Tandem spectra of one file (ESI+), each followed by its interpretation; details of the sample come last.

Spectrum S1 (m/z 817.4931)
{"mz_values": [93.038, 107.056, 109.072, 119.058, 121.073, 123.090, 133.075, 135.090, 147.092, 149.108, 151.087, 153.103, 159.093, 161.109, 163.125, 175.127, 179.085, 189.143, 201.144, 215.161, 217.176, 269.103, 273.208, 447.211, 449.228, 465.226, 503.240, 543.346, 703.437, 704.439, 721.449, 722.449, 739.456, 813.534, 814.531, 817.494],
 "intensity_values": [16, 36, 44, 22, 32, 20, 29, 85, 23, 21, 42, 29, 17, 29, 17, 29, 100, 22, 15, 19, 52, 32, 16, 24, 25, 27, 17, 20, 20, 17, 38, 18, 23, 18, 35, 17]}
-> Small ions: 151.087 C8H11N2O+, 149.108 C9H13N2+, 147.092 C9H11N2+. Formula: undetermined. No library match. RT = 7.2 min

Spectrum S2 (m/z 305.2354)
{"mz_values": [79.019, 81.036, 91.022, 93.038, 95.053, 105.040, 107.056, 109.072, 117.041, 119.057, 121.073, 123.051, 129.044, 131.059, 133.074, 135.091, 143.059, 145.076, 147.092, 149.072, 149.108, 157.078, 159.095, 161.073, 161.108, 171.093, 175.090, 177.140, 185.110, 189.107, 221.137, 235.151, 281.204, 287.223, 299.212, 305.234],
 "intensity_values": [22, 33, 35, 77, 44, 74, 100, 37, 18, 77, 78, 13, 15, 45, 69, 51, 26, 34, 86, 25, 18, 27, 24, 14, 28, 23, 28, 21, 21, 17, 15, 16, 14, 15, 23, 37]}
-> Losses from the precursor: H2O to 287.223. Small ions: 147.092 C9H11N2+, 145.076 C9H9N2+. Formula: undetermined. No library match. RT = 7.2 min

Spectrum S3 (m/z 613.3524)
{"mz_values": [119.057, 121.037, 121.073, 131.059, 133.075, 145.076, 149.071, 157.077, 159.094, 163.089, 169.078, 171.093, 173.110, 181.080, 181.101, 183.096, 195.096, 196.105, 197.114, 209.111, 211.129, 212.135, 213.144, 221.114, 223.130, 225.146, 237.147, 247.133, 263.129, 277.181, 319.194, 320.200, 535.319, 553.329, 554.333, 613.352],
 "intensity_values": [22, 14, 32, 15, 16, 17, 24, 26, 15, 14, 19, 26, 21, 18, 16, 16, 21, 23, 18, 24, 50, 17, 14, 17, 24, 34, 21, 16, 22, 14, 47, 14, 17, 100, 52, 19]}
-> Losses from the precursor: C2H4O2 to 553.329. Small ions: 145.076 C9H9N2+. Formula: undetermined. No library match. RT = 7.2 min

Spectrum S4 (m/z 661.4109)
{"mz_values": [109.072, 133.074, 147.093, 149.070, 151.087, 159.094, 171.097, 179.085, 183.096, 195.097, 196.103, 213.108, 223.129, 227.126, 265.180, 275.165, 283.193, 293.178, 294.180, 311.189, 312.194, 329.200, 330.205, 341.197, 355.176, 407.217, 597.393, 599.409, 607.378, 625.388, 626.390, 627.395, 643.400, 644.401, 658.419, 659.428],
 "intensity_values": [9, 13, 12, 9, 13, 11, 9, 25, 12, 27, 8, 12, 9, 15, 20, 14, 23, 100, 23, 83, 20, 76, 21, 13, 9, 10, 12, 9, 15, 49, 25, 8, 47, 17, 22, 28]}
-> Losses from the precursor: H2O to 643.400, 2 H2O to 625.388, 3 H2O to 607.378, CH2O2 + H2O to 597.393. Small ions: 151.087 C8H11N2O+. Formula: undetermined. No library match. RT = 7.2 min

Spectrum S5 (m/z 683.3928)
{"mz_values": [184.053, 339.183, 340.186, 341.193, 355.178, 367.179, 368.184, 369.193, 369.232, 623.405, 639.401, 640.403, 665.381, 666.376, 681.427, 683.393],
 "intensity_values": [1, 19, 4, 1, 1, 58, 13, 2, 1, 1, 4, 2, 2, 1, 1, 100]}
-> Formula: undetermined. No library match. RT = 7.2 min

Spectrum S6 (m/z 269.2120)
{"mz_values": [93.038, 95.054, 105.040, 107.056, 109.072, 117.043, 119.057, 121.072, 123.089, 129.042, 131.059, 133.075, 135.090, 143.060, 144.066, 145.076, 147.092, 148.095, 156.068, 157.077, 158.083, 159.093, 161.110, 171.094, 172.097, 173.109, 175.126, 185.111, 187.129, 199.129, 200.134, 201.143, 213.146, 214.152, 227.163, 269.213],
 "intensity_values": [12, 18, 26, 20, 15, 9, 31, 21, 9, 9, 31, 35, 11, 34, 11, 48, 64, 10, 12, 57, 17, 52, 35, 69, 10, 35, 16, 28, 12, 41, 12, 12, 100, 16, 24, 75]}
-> Formula: undetermined. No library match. RT = 7.3 min

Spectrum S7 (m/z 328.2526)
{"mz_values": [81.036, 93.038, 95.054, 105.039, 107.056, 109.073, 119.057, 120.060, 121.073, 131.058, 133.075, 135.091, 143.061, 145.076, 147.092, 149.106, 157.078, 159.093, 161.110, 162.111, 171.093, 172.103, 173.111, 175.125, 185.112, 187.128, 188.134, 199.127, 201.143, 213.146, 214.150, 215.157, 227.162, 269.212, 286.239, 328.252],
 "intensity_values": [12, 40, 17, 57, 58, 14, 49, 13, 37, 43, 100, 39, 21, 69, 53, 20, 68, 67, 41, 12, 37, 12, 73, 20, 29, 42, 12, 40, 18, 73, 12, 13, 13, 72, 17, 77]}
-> Formula: undetermined. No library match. RT = 7.3 min

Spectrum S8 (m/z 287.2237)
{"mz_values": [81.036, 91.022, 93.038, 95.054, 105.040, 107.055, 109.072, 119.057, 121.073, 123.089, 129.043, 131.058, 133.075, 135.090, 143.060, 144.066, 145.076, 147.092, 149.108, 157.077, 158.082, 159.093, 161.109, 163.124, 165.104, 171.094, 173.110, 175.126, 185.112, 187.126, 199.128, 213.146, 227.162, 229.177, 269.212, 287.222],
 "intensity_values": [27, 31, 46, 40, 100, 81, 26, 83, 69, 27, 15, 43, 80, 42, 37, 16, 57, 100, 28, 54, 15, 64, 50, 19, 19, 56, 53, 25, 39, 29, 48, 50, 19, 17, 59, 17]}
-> Losses from the precursor: H2O to 269.212. Small ions: 149.108 C9H13N2+, 147.092 C9H11N2+, 145.076 C9H9N2+, 143.060 C9H7N2+. Formula: undetermined. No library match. RT = 7.3 min

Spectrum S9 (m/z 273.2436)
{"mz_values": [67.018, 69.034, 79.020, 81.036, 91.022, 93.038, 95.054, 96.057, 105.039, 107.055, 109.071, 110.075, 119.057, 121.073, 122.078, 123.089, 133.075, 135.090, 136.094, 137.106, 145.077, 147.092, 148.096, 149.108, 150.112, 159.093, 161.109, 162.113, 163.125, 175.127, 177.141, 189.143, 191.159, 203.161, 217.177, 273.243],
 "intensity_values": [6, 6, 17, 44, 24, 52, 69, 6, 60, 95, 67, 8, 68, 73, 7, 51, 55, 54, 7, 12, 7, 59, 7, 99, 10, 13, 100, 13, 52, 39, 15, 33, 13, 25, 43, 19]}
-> Small ions: 69.034 C4H5O+, 67.018 C4H3O+. Formula: undetermined. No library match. RT = 7.4 min

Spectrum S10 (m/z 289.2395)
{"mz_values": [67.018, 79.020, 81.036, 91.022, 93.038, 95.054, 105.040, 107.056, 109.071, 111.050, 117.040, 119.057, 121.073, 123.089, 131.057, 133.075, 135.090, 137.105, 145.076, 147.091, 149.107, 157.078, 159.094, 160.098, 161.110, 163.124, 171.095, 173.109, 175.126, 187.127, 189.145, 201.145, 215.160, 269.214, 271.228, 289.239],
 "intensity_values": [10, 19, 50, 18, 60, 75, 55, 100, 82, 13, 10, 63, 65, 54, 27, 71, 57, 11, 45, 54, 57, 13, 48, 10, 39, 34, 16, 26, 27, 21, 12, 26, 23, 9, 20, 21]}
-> Losses from the precursor: H2O to 271.228. Small ions: 149.107 C9H13N2+, 147.091 C9H11N2+, 145.076 C9H9N2+, 67.018 C4H3O+. Formula: undetermined. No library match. RT = 7.6 min

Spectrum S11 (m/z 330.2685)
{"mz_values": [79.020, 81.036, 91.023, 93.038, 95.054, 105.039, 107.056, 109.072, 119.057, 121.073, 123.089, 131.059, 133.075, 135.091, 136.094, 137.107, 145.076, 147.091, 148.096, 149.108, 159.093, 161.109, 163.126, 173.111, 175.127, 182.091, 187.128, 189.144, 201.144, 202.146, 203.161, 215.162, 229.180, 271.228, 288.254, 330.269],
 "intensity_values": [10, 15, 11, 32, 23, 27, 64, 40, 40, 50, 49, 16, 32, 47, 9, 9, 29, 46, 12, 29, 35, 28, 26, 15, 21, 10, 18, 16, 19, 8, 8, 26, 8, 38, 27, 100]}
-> Formula: undetermined. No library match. RT = 7.6 min

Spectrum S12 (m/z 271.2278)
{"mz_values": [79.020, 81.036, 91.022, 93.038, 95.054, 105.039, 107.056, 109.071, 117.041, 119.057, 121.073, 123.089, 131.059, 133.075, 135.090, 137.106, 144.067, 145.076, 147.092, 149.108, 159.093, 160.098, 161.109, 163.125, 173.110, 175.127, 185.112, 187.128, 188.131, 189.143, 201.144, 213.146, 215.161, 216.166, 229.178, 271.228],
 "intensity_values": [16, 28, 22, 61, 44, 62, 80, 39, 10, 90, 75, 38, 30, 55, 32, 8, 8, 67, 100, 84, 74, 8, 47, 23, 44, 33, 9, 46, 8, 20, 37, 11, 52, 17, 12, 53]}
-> Formula: undetermined. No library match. RT = 7.6 min

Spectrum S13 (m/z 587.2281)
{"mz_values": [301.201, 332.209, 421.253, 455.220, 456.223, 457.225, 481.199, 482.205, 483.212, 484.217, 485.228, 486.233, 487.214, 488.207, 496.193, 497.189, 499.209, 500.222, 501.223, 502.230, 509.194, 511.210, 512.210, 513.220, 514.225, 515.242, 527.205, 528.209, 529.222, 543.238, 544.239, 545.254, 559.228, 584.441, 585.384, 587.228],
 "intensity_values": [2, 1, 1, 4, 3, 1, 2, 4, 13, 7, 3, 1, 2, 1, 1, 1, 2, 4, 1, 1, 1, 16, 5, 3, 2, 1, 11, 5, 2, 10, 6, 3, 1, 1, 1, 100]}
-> Losses from the precursor: CO2 to 543.238, C2H4O2 to 527.205. Formula: undetermined. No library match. RT = 7.7 min

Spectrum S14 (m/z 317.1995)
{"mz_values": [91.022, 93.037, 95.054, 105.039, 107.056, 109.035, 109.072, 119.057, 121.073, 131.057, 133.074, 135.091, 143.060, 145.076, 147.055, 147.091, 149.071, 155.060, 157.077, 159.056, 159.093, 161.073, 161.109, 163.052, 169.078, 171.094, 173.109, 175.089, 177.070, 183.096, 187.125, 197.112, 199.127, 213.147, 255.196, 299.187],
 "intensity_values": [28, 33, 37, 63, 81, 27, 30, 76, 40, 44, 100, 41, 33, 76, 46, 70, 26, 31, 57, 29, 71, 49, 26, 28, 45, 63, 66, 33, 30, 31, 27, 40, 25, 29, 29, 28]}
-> Small ions: 147.091 C9H11N2+, 145.076 C9H9N2+, 143.060 C9H7N2+. Formula: undetermined. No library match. RT = 7.8 min

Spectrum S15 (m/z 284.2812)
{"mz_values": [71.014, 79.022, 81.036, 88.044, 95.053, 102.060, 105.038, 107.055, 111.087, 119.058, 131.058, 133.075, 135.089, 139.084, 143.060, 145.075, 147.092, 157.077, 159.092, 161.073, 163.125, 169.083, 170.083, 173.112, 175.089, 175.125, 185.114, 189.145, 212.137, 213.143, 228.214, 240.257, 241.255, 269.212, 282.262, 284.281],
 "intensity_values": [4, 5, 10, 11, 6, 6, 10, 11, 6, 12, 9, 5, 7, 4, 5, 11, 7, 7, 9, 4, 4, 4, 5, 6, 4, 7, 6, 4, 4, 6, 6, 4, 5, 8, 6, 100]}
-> Formula: undetermined. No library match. RT = 7.8 min

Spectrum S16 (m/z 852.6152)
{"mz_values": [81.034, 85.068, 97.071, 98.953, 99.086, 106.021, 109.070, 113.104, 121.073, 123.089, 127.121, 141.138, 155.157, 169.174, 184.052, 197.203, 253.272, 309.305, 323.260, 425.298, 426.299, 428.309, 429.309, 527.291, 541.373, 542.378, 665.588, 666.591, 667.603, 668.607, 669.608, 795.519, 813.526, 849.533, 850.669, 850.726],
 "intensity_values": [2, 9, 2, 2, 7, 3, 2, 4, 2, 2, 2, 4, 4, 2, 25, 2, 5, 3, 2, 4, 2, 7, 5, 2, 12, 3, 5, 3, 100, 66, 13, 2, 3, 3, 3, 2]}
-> Best ion formula, uncertain: C48H87NO9P+. Estimated probability 0.52. RT = 8.0 min.
Peaks:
667.603 C45H79O3+
665.588 C45H77O3+

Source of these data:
Source: Sarcophyton glaucum
Mass spectrometer: maXis
This injection: method: C18 reverse phase, ESI positive, maXis; material: soft coral crude extract; extract: dichloromethane-methanol (1:1); strain: S. glaucum clade F; setting: West Channel; latitude and longitude as deposited: 7.54 N, 134.47 E
Data set: Sarcophyton coral samples from Palau
